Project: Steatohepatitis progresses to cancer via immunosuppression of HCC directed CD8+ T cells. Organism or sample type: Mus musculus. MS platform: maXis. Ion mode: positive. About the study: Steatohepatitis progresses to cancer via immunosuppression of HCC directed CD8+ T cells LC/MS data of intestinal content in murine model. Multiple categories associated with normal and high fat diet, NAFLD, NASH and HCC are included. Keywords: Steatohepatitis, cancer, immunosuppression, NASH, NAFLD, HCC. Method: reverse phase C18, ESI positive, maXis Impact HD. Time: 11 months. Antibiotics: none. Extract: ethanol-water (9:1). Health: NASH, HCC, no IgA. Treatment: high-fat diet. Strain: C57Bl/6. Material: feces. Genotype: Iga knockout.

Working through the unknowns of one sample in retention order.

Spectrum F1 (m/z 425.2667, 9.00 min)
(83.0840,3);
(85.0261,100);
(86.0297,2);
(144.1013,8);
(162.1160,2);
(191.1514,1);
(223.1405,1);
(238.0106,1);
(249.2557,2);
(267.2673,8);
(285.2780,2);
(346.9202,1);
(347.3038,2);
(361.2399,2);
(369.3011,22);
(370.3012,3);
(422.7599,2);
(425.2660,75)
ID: Best ion formula, uncertain: C20H42O7P+. This scan alone may not settle the call. Some main peaks are unassigned, so the spectrum may be mixed.

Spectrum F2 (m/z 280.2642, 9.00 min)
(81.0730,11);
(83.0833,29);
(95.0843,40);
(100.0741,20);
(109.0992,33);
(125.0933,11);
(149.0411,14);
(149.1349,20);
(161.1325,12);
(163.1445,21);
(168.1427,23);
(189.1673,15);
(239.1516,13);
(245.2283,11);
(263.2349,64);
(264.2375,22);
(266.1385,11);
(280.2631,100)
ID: Ion formula C18H34NO+; adduct and structure open. Some main peaks are unassigned, so the spectrum may be mixed.

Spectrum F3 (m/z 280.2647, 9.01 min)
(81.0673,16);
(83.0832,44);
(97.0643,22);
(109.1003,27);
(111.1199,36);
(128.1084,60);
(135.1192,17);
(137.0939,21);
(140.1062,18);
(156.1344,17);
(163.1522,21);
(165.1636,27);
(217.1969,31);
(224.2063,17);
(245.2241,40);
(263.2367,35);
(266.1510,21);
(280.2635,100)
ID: Best ion formula, uncertain: C18H34NO+.
